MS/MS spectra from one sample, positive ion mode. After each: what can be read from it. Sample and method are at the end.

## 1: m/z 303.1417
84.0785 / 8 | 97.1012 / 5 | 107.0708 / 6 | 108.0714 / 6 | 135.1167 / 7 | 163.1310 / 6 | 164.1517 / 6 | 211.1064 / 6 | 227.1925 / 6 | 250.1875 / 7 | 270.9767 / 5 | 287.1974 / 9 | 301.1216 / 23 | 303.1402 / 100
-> By mass alone: 135.1167 C10H15+, 107.0708 C4H11O3+, 97.1012 C7H13+. Formula: undetermined. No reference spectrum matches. tR 6.0 min.

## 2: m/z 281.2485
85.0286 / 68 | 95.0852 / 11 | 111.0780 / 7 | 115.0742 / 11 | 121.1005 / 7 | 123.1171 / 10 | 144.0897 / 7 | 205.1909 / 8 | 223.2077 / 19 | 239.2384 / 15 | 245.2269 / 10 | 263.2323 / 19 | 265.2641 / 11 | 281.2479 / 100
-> Tentative composition C18H33O2+. A better scan would help confirm this. tR 6.0 min.

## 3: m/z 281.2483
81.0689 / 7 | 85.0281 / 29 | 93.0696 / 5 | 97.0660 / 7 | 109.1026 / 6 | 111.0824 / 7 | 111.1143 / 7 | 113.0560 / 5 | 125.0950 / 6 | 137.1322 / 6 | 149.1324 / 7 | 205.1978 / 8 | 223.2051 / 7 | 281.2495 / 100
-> By mass alone: 149.1324 C11H17+, 137.1322 C10H17+, 93.0696 C7H9+, 85.0281 C4H5O2+. Formula candidates: C18H33O2+ 0.46. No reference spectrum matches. tR 6.0 min.

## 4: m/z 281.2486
83.0858 / 12 C6H11+ | 85.0275 / 79 C4H5O2+ | 97.1004 / 26 C7H13+ | 107.0874 / 12 | 109.0994 / 14 | 111.1166 / 13 C8H15+ | 121.1026 / 16 | 128.1198 / 9 | 205.1917 / 26 | 219.2117 / 9 C16H27+ | 223.2016 / 9 | 245.2371 / 13 | 247.2432 / 14 | 281.2482 / 100 C18H33O2+ (precursor)
-> Tentative composition C18H33O2+. Confidence 0.69. tR 6.0 min.

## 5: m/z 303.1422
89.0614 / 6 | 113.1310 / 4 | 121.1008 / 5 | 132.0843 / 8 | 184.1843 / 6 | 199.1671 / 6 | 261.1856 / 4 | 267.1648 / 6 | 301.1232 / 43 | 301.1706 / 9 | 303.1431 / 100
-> Precursor loses HCl to 267.1648. By mass alone: 121.1008 C9H13+. Formula: undetermined. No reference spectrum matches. tR 6.0 min.

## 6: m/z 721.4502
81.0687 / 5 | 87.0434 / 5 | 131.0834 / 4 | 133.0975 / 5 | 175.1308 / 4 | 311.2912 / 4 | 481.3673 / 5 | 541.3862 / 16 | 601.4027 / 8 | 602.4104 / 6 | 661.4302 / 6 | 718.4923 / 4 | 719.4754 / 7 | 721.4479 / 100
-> Precursor loses C2H4O2 to 661.4302, C6H12O6 to 541.3862. By mass alone: 87.0434 C4H7O2+. Formula: undetermined. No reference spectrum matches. tR 6.0 min.

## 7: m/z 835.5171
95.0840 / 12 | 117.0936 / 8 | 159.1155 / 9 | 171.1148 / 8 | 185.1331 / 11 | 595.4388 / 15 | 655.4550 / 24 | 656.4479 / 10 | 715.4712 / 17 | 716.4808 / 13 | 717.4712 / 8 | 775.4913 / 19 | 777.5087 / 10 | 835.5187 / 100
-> Precursor loses C6H12O6 to 655.4550. Formula: undetermined. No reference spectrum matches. tR 6.0 min.

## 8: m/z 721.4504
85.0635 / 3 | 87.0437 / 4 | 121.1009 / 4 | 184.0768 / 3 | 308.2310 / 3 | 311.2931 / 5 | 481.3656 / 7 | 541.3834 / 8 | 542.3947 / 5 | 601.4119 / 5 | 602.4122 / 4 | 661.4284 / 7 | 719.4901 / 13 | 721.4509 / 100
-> Precursor loses C2H4O2 to 661.4284, C6H12O6 to 541.3834. By mass alone: 121.1009 C9H13+, 87.0437 C4H7O2+. Formula: undetermined. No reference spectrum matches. tR 6.1 min.

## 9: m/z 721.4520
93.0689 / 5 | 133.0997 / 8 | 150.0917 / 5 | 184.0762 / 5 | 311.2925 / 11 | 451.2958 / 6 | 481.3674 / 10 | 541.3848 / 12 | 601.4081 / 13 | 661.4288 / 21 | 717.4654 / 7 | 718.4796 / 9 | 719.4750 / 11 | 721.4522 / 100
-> Precursor loses C2H4O2 to 661.4288, C6H12O6 to 541.3848. By mass alone: 150.0917 C9H12NO+. Formula: undetermined. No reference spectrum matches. tR 6.1 min.

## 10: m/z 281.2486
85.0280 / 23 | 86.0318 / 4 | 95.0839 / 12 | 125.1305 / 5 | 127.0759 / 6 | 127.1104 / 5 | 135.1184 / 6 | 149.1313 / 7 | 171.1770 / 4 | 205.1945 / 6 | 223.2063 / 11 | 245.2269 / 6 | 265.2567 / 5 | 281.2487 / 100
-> Tentative composition C18H33O2+. tR 6.1 min.

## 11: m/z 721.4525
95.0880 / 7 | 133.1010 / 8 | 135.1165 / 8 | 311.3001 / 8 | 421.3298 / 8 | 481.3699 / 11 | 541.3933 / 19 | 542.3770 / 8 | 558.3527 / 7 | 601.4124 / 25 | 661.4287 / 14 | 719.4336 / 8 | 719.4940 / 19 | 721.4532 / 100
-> Precursor loses C2H4O2 to 661.4287. By mass alone: 135.1165 C10H15+, 133.1010 C10H13+. Formula: undetermined. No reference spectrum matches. tR 6.1 min.

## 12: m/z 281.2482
81.0677 / 6 | 83.0830 / 7 | 85.0278 / 37 C4H5O2+ | 97.1017 / 7 C7H13+ | 101.0600 / 4 C5H9O2+ | 105.0443 / 4 | 123.0802 / 6 C8H11O+ | 139.1151 / 6 | 149.1328 / 8 C11H17+ | 171.1400 / 4 | 205.1951 / 5 C15H25+ | 245.2319 / 4 | 265.2494 / 4 | 281.2489 / 100 C18H33O2+ (precursor)
-> Tentative composition C18H33O2+. Confidence 0.85. tR 6.1 min.

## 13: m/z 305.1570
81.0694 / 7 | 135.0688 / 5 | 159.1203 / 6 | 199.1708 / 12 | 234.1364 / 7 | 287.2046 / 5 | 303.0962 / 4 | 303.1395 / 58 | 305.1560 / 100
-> By mass alone: 81.0694 C6H9+. Formula candidates: C18H25O2S+ 0.32. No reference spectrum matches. tR 6.1 min.

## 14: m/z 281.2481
81.0693 / 5 C6H9+ | 83.0845 / 8 C6H11+ | 85.0280 / 64 C4H5O2+ | 87.0430 / 9 C4H7O2+ | 109.1005 / 6 C8H13+ | 111.0816 / 6 | 113.0598 / 7 C6H9O2+ | 135.1161 / 10 C10H15+ | 205.1969 / 9 | 237.2236 / 10 | 245.2236 / 5 | 263.2341 / 5 | 265.2570 / 12 | 281.2483 / 100 C18H33O2+ (precursor)
-> C18H33O2+; most likely C18H32O2 as [M+H]+. No structure assigned. A better scan would help confirm this. Confidence 0.77. tR 6.1 min.
Candidates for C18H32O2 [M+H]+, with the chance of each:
  CCCCCCCCCCCCC1CC(=O)C=C(C)O1 (in silico) (0.13)
  5,5-dihexylcyclohexane-1,3-dione, CCCCCCC1(CCCCCC)CC(=O)CC(=O)C1 (0.04)
  none of these (0.83)

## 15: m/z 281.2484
83.0837 / 7 | 85.0280 / 41 C4H5O2+ | 95.0880 / 5 | 97.1021 / 5 C7H13+ | 109.0997 / 4 | 111.1178 / 4 C8H15+ | 113.0617 / 11 | 127.0749 / 4 C7H11O2+ | 133.0873 / 6 | 135.1193 / 5 | 151.1435 / 6 | 205.1956 / 13 C15H25+ | 263.2378 / 4 C18H31O+ | 281.2459 / 100 C18H33O2+ (precursor)
-> C18H33O2+; most likely C18H32O2 as [M+H]+. No structure assigned. Confidence 0.78. tR 6.1 min.
Candidates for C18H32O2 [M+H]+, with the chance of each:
  CCCCCCCCCCCCC1CC(=O)C=C(C)O1 (in silico) (0.14)
  5,5-dihexylcyclohexane-1,3-dione, CCCCCCC1(CCCCCC)CC(=O)CC(=O)C1 (0.04)
  none of these (0.82)

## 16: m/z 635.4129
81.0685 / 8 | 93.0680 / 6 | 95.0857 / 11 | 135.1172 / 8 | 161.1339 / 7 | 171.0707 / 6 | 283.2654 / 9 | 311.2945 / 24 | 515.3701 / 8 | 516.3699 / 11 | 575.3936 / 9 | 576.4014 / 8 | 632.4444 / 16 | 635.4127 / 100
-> Tentative composition C36H59O9+. A better scan would help confirm this. tR 6.2 min.

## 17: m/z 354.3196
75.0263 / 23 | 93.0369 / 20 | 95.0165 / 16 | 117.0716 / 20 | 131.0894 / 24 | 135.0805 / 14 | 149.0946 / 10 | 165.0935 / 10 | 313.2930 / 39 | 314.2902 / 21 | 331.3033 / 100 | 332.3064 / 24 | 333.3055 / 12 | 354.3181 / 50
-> Formula: undetermined. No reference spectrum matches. tR 6.2 min.

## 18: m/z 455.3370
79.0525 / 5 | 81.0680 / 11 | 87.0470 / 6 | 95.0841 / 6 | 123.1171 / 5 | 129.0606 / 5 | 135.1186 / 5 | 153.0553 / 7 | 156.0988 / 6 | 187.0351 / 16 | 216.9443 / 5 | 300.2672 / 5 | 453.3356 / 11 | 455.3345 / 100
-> By mass alone: 153.0553 C8H9O3+, 123.1171 C9H15+. Formula: undetermined. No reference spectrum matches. tR 6.2 min.

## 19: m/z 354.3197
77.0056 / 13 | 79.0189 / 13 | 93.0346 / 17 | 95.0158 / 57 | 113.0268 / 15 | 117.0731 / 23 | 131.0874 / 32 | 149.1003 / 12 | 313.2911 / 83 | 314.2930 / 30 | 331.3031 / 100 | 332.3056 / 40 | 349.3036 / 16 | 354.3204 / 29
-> Formula: undetermined. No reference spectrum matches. tR 6.2 min.

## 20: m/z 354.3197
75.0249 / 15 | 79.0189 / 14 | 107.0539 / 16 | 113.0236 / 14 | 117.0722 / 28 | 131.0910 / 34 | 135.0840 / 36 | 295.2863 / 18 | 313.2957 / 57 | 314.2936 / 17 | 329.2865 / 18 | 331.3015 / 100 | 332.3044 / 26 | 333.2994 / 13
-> By mass alone: 113.0236 C5H5O3+. Formula: undetermined. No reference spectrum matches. tR 6.2 min.

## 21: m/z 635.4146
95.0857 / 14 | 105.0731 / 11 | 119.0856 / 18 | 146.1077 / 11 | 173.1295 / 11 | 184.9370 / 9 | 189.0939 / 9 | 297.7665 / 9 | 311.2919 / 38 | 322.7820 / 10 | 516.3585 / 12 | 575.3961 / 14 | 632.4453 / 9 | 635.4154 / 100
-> Tentative composition C36H59O9+. tR 6.2 min.

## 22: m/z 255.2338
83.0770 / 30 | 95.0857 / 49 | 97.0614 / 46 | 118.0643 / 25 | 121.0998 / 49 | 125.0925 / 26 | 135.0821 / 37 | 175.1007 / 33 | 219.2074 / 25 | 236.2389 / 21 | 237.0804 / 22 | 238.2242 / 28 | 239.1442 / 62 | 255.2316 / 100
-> The ion is C16H31O2+. A better scan would help confirm this. Some main peaks are unassigned, so the spectrum may be mixed. tR 6.2 min.

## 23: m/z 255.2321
83.0499 / 8 C5H7O+ | 85.1011 / 5 C6H13+ | 103.0769 / 7 | 107.0846 / 7 C8H11+ | 111.1159 / 7 C8H15+ | 155.1464 / 6 | 167.1784 / 9 C12H23+ | 174.9550 / 7 | 193.1982 / 6 | 255.2309 / 100 C16H31O2+ (precursor)
-> C16H31O2+; most likely C16H30O2 as [M+H]+. No structure assigned. Confidence 0.75. tR 6.3 min.
Candidates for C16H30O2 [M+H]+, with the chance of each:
  11Z-Tetradecenyl acetate, CCC=CCCCCCCCCCCOC(C)=O (0.39)
  6Z-Tetradecenyl acetate, CCCCCCCC=CCCCCCOC(C)=O (0.05)
  none of these (0.56)

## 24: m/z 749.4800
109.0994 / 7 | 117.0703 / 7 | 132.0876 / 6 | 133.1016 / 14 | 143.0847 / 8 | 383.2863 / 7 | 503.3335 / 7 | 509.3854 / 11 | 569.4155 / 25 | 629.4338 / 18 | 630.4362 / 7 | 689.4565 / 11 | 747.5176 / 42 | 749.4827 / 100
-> Precursor loses C2H4O2 to 689.4565, C6H12O6 to 569.4155. By mass alone: 143.0847 C11H11+, 133.1016 C10H13+, 117.0703 C9H9+. Formula: undetermined. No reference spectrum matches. tR 6.3 min.

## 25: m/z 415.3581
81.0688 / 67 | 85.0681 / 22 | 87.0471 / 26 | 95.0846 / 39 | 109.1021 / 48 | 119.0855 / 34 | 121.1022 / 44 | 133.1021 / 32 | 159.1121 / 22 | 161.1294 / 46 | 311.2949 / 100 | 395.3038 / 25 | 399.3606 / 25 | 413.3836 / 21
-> Tentative composition C28H47O2+. Some main peaks are unassigned, so the spectrum may be mixed. tR 6.3 min.

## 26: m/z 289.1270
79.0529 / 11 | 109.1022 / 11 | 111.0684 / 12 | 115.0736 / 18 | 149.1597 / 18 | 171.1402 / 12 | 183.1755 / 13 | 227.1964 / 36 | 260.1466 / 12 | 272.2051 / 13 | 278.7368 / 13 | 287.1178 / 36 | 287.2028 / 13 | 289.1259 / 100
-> Formula: undetermined. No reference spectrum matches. tR 6.3 min.

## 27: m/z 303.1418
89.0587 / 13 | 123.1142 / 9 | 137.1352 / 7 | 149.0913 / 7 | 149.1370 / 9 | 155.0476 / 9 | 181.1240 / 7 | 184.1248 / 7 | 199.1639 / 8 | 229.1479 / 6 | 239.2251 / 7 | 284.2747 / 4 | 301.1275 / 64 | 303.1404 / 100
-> By mass alone: 149.0913 C5H13N2O3+, 89.0587 C4H9O2+. Formula: undetermined. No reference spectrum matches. tR 6.3 min.

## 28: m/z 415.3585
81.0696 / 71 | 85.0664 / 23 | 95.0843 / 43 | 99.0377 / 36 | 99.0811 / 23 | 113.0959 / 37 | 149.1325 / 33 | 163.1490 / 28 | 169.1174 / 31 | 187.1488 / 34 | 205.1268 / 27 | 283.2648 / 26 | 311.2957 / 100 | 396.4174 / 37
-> Tentative composition C28H47O2+. tR 6.4 min.

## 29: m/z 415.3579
81.0699 / 15 C6H9+ | 95.0857 / 100 C7H11+ | 107.0845 / 28 C8H11+ | 109.0996 / 12 | 121.1014 / 31 C9H13+ | 125.1023 / 14 | 135.1154 / 18 | 139.1489 / 13 C10H19+ | 149.1337 / 14 | 151.0752 / 19 C9H11O2+ | 165.0910 / 20 C10H13O2+ | 311.2971 / 37 | 395.3728 / 14 | 413.3777 / 19
-> Tentative composition C28H47O2+. Confidence 0.85. tR 6.4 min.
Candidates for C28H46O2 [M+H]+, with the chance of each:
  Cholesterol Formate, CC(C)CCCC(C)C1CCC2C3CC=C4CC(OC=O)CCC4(C)C3CCC12C (0.23)
  5alpha-ergosta-7,22-diene-3beta,5-diol, CC(C)C(C)C=CC(C)C1CCC2C3=CCC4(O)CC(O)CCC4(C)C3CCC21C (0.06)
  ergosta-7,22-diene-3beta,6beta-diol, CC(C)C(C)C=CC(C)C1CCC2C3=CC(O)C4CC(O)CCC4(C)C3CCC21C (0.03)
  none of these (0.68)

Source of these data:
MS platform: maXis
Run type: blank
Method: RP C18 LC-MS/MS positive, maXis qTOF
Project: AMG 500 antibiotics 09222016
Tags: Fecal, American Gut, antibiotic
Accession: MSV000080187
